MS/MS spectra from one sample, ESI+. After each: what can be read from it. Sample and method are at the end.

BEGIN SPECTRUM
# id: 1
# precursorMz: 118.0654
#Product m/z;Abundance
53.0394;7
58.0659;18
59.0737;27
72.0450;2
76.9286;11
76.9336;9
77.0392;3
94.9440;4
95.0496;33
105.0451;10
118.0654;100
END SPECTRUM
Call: Composition C8H8N+; not identified further. The spectrum may be mixed. Retention time: 34 s. Energy setting: 35.

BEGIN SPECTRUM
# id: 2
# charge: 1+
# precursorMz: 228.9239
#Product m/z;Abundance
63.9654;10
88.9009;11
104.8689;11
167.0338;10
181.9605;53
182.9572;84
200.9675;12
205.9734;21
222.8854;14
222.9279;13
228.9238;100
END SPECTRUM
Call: Likely inorganic or metal-containing ion. Estimated probability 0.65. Retention time: 39 s. Energy setting: 35.

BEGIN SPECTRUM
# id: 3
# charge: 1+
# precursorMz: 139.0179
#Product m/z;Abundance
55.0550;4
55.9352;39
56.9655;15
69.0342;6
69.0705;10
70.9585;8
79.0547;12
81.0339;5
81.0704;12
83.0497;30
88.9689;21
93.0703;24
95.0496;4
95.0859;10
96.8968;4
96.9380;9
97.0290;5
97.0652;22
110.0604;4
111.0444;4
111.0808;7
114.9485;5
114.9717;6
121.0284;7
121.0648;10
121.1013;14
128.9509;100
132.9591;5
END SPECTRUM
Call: Unknown. Retention time: 34 s. Energy setting: 35.

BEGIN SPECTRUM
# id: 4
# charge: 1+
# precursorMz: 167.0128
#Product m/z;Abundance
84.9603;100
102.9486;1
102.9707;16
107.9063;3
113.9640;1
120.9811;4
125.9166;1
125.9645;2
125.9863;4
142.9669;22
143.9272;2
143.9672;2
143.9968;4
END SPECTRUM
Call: Likely inorganic or metal-containing ion. Estimated probability 0.80. Retention time: 33 s. Energy setting: 35.

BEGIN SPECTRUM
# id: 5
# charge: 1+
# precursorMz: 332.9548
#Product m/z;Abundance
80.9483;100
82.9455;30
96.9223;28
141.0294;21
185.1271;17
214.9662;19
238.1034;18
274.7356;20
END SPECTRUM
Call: Likely inorganic or metal-containing ion. Estimated probability 0.65. The spectrum may be mixed. Retention time: 40 s. Energy setting: 35.

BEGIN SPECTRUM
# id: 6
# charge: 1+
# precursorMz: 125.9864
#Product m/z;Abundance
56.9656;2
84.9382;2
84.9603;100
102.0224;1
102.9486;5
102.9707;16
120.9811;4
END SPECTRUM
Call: Reads as calcium adduct ion (CaC3H4NO2+). Estimated probability 0.65. Retention time: 32 s. Energy setting: 35.

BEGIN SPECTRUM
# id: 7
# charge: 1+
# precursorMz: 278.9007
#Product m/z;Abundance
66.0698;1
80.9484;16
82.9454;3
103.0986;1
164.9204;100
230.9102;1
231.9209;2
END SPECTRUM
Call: Likely inorganic or metal-containing ion. Estimated probability 0.80. Retention time: 39 s. Energy setting: 35.

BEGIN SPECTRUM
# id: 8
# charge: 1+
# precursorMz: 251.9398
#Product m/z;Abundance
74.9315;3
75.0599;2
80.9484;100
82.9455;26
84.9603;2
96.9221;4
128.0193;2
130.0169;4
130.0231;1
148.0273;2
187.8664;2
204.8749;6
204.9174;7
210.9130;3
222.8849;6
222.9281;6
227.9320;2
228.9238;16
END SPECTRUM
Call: Likely inorganic or metal-containing ion. Estimated probability 0.80. Retention time: 39 s. Energy setting: 35.

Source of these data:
Acquired on: Thermo Q Exactive HF hybrid Orbitrap
Run type: pooled QC
This injection: material: Phytoplankton
Study: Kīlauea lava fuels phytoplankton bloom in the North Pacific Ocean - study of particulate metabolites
